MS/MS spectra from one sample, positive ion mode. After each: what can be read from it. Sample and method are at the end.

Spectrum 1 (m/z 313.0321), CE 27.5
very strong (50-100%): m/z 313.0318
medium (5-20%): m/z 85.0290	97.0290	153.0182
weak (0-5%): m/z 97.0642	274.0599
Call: Candidate ion formulas, none certain: C9H14O10P+ (68% of fragment height); C14H10NaO7+ (68% of fragment height); C11H14KO8+ (68% of fragment height). If right, neutral C9H13O10P, [M+H]+. Assuming C9H14O10P+: assigned ions: 153.0182 C7H5O4+, 97.0642 C6H9O+, 97.0290 C5H5O2+, 85.0290 C4H5O2+.

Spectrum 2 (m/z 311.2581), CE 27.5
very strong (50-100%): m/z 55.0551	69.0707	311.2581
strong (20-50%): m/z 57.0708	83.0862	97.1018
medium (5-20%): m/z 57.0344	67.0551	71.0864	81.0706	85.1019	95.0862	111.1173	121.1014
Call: A weak lead: MG 16:1, C19H36O4, [M+H-H2O]+.
Annotated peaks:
- 55.0551 C4H7+
- 57.0344 C3H5O+
- 57.0708 C4H9+
- 67.0551 C5H7+
- 69.0707 C5H9+
- 71.0864 C5H11+
- 81.0706 C6H9+
- 83.0862 C6H11+
- 85.1019 C6H13+
- 95.0862 C7H11+
- 97.1018 C7H13+
- 111.1173 C8H15+
- 121.1014 C9H13+
- 311.2581 precursor

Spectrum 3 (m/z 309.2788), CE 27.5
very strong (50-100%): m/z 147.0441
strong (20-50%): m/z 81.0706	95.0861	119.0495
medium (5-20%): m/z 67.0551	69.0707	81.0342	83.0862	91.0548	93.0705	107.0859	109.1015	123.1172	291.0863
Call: Ion formula C20H37O2+; adduct and structure open.

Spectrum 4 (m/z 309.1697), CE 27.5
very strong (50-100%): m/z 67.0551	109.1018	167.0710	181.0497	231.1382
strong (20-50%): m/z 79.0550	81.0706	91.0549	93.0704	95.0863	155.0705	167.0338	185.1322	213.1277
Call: Ion C17H25O5+, likely [M+H]+ of C17H24O5; structure open.
Annotated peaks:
- 67.0551 C5H7+
- 79.0550 C6H7+
- 81.0706 C6H9+
- 91.0549 C7H7+
- 93.0704 C7H9+
- 95.0863 C7H11+
- 109.1018 C8H13+
- 155.0705 C8H11O3+
- 167.0338 C8H7O4+
- 167.0710 C9H11O3+
- 181.0497 C9H9O4+
- 185.1322 C14H17+
- 213.1277 C15H17O+ (C2H8O4 lost)
- 231.1382 C15H19O2+ (C2H6O3 lost)

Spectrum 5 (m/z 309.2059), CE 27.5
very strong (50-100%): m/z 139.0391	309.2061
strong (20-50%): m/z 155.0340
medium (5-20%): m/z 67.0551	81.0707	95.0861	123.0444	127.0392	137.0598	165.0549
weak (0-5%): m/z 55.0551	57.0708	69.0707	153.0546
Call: Tentatively Dodecanoylphloroglucinol, CCCCCCCCCCCC(=O)c1c(O)cc(O)cc1O or a related isomer (C18H28O4, [M+H]+). Likely class: Organooxygen compounds.
Annotated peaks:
- 55.0551 C4H7+
- 57.0708 C4H9+
- 67.0551 C5H7+
- 69.0707 C5H9+
- 81.0707 C6H9+
- 95.0861 C7H11+
- 123.0444 C7H7O2+
- 127.0392 C6H7O3+
- 137.0598 C8H9O2+
- 139.0391 C7H7O3+
- 153.0546 C8H9O3+
- 155.0340 C7H7O4+
- 165.0549 C9H9O3+
- 309.2061 precursor
Chance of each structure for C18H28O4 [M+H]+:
- Dodecanoylphloroglucinol, CCCCCCCCCCCC(=O)c1c(O)cc(O)cc1O: 26%
- 1-(2,3,4-trihydroxyphenyl)dodecan-1-one, CCCCCCCCCCCC(=O)c1ccc(O)c(O)c1O: 5%
- not listed: 69%

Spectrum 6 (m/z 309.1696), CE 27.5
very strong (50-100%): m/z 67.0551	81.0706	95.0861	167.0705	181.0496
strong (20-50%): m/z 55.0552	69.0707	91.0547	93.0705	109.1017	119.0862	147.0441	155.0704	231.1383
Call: Ion C17H25O5+, likely [M+H]+ of C17H24O5; structure open.
Annotated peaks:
- 55.0552 C4H7+
- 67.0551 C5H7+
- 69.0707 C5H9+
- 81.0706 C6H9+
- 91.0547 C7H7+
- 93.0705 C7H9+
- 95.0861 C7H11+
- 109.1017 C8H13+
- 119.0862 C9H11+
- 147.0441 C9H7O2+
- 155.0704 C8H11O3+
- 167.0705 C9H11O3+
- 181.0496 C9H9O4+
- 231.1383 C15H19O2+ (C2H6O3 lost)

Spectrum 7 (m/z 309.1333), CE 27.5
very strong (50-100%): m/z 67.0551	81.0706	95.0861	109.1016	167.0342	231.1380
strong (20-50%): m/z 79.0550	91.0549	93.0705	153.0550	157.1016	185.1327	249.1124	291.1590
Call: Tentative composition C16H21O6+.
Annotated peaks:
- 67.0551 C5H7+
- 79.0550 C6H7+
- 81.0706 C6H9+
- 91.0549 C7H7+
- 93.0705 C7H9+
- 95.0861 C7H11+
- 109.1016 C8H13+
- 153.0550 C8H9O3+
- 157.1016 C12H13+
- 167.0342 C8H7O4+
- 185.1327 C14H17+
- 231.1380 C15H19O2+ (CH2O4 lost)
- 249.1124 C14H17O4+ (C2H4O2 lost)

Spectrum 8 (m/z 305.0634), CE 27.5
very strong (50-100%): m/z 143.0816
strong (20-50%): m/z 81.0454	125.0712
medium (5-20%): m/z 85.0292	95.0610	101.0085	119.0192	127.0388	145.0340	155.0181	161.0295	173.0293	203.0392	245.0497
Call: Fragments with one fitting formula: 143.0816 C6H11N2O2+, 127.0388 C6H7O3+, 125.0712 C6H9N2O+, 95.0610 C5H7N2+.

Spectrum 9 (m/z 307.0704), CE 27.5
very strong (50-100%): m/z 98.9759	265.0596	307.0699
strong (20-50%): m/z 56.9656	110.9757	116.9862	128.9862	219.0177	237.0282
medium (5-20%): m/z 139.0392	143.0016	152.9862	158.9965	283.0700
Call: Reads as calcium adduct ion (CaC10H19O8+).

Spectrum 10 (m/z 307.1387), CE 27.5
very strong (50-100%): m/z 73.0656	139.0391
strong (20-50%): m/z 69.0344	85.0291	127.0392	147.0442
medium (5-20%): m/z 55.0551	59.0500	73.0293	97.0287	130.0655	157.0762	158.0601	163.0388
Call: Tentative composition C13H23O8+.
Annotated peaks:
- 55.0551 C4H7+
- 59.0500 C3H7O+
- 69.0344 C4H5O+
- 73.0293 C3H5O2+
- 73.0656 C4H9O+
- 85.0291 C4H5O2+
- 97.0287 C5H5O2+
- 127.0392 C6H7O3+
- 139.0391 C7H7O3+
- 147.0442 C9H7O2+
- 163.0388 C9H7O3+
Chance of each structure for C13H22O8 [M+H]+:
- COC1C(COC(C)=O)OC(OC(C)=O)C(OC)C1OC: 14%
- (5-acetyloxy-3,4,6-trimethoxyoxan-2-yl)methyl acetate, COC1OC(COC(C)=O)C(OC)C(OC)C1OC(C)=O: 10%
- COC(COC(C)=O)C1OC(OC)C(OC)C1OC(C)=O: 7%
- COC1C(O)C(C)OC(OC2C(C)OC=C(O)C2O)C1O: 3%
- not listed: 66%

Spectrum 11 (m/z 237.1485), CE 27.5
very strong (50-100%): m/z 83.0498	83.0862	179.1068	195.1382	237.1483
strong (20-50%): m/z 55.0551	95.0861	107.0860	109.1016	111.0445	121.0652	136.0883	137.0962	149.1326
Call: Ion C14H21O3+, likely [M+H]+ of C14H20O3; structure open.
Annotated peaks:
- 55.0551 C4H7+
- 83.0498 C5H7O+
- 83.0862 C6H11+
- 95.0861 C7H11+
- 107.0860 C8H11+
- 109.1016 C8H13+
- 111.0445 C6H7O2+
- 121.0652 C8H9O+
- 136.0883 C9H12O+•
- 137.0962 C9H13O+
- 149.1326 C11H17+ (C3H4O3 lost)
- 179.1068 C11H15O2+ (C3H6O lost)
- 195.1382 C12H19O2+ (C2H2O lost)
- 237.1483 precursor

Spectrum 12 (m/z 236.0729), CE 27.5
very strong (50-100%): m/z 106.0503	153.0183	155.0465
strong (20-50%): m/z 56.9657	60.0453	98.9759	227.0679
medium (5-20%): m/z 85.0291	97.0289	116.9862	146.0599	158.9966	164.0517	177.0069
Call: Fragments with one fitting formula: 146.0599 C9H8NO+, 106.0503 C3H8NO3+, 97.0289 C5H5O2+.

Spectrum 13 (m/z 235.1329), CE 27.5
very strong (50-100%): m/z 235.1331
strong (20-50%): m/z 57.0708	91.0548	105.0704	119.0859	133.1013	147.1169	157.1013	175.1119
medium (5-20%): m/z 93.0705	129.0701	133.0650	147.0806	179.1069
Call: Losses from the precursor: C2H4O2 to 175.1119. Fragments with one fitting formula: 157.1013 C12H13+, 147.1169 C11H15+, 133.1013 C10H13+, 129.0701 C10H9+, 119.0859 C9H11+, 105.0704 C8H9+, 93.0705 C7H9+, 91.0548 C7H7+.

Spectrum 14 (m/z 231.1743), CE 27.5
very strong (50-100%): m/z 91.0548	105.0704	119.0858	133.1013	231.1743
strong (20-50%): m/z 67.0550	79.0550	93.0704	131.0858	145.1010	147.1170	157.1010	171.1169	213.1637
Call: A weak lead: FA 16:4, C16H24O2, [M+H-H2O]+.
Annotated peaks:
- 67.0550 C5H7+
- 79.0550 C6H7+
- 91.0548 C7H7+
- 93.0704 C7H9+
- 105.0704 C8H9+
- 119.0858 C9H11+
- 131.0858 C10H11+
- 133.1013 C10H13+ (C6H10O lost)
- 145.1010 C11H13+ (C5H10O lost)
- 147.1170 C11H15+ (C5H8O lost)
- 157.1010 C12H13+ (C4H10O lost)
- 171.1169 C13H15+ (C3H8O lost)
- 213.1637 C16H21+ (H2O lost)
- 231.1743 precursor

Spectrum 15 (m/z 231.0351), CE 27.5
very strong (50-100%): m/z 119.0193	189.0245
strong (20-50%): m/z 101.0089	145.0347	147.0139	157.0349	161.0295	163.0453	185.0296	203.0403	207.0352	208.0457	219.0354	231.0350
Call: Losses from the precursor: C2H2O to 189.0245, CH2O2 to 185.0296, C2H2O3 to 157.0349, C3H2O3 to 145.0347.

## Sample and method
Study organism: Syzygium hancei
Mass spectrometer: Q Exactive
Project: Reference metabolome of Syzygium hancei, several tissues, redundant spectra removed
